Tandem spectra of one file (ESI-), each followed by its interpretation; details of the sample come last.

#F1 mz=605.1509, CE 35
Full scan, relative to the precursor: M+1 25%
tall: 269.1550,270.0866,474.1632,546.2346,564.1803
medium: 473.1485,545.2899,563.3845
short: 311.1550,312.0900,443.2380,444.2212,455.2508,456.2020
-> Tentative composition C28H29O15-. A better scan would help confirm this. Much of the strong signal is not assigned to this ion. Retention time: 3061 s.

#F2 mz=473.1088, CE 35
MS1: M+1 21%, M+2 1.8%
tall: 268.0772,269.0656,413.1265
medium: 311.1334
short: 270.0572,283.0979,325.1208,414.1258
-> No confident formula. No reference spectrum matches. Retention time: 3079 s.

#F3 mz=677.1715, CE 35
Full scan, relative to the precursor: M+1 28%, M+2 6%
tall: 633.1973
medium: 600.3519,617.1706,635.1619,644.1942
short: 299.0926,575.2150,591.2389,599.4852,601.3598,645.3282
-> Tentative formulas, best first: C36H29N4O8S- 0.09. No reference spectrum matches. Retention time: 3070 s.

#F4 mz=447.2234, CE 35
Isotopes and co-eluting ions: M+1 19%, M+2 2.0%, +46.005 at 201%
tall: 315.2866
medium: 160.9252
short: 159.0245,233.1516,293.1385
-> Tentative composition C21H35O10-. A better scan would help confirm this. Much of the strong signal is not assigned to this ion. Retention time: 3059 s.

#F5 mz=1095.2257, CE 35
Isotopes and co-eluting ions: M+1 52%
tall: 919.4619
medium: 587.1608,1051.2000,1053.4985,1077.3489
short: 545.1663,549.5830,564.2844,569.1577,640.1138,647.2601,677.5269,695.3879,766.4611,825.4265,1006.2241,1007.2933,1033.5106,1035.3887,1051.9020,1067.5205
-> Tentative composition C50H47O28-. Another ion of the same compound would help confirm this. Much of the strong signal is not assigned to this ion. Retention time: 3066 s.

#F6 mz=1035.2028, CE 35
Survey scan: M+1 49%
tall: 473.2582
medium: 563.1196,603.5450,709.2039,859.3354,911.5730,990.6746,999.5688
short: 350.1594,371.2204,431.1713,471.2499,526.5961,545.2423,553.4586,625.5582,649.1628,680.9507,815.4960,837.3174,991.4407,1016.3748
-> Tentative composition C48H43O26-. Retention time: 3054 s.

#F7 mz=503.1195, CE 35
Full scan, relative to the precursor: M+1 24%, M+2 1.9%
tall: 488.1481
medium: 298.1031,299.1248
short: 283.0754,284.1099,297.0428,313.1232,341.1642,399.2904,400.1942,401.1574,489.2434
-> Tentative composition C24H23O12-. A better scan would help confirm this. Much of the strong signal is not assigned to this ion. Retention time: 3063 s.

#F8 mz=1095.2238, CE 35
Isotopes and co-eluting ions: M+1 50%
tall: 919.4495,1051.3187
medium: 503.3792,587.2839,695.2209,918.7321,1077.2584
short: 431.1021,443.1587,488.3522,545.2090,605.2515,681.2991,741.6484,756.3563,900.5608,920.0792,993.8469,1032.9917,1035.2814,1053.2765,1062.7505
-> Tentative composition C50H47O28-. Another ion of the same compound would help confirm this. Much of the strong signal is not assigned to this ion. Retention time: 3069 s.

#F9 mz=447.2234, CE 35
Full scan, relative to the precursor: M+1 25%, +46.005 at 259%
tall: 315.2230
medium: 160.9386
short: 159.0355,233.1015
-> Tentative composition C21H35O10-. A better scan would help confirm this. Much of the strong signal is not assigned to this ion. Retention time: 3057 s.

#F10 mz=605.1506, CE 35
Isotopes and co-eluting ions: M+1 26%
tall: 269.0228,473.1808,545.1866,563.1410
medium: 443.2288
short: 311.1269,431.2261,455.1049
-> Tentative composition C28H29O15-. A better scan would help confirm this. Retention time: 3053 s.

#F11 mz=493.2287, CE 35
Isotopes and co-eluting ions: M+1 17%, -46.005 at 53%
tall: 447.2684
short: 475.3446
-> Tentative composition C22H37O12-. Another ion of the same compound would help confirm this. Much of the strong signal is not assigned to this ion. Retention time: 3053 s.

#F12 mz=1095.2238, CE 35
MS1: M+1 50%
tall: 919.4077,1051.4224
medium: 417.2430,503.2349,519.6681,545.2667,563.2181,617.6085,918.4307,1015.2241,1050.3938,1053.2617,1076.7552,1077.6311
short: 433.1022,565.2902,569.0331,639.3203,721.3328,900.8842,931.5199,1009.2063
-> Tentative composition C50H47O28-. Another ion of the same compound would help confirm this. Much of the strong signal is not assigned to this ion. Retention time: 3067 s.

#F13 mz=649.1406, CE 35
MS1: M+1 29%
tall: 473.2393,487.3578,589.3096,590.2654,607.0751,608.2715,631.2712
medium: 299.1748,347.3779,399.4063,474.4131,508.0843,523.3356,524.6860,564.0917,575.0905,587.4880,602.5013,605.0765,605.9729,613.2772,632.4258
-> Tentative composition C29H29O17-. Much of the strong signal is not assigned to this ion. Retention time: 3058 s.

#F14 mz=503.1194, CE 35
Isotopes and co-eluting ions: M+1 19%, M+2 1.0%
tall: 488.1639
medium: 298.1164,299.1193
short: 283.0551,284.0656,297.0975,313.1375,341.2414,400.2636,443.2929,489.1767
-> Tentative composition C24H23O12-. A better scan would help confirm this. Much of the strong signal is not assigned to this ion. Retention time: 3066 s.

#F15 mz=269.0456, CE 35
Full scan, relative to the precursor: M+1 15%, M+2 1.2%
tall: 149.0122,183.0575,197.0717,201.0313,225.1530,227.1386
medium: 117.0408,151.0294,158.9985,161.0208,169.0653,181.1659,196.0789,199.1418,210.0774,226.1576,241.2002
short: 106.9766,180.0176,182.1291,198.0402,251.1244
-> Tentative composition C15H9O5-. A better scan would help confirm this. Much of the strong signal is not assigned to this ion. Retention time: 3053 s.

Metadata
Listed for the study as a whole: Petroselinum crispum, blank sample
Acquired on: LTQ-FT (Thermo Fisher Scientific)
Sample metadata: tissue: shoot; cultivar: Paramount; organism: Petroselinum crispum; treatment: greenhouse grown
Data set: LC-MS analysis of parsley
Accession: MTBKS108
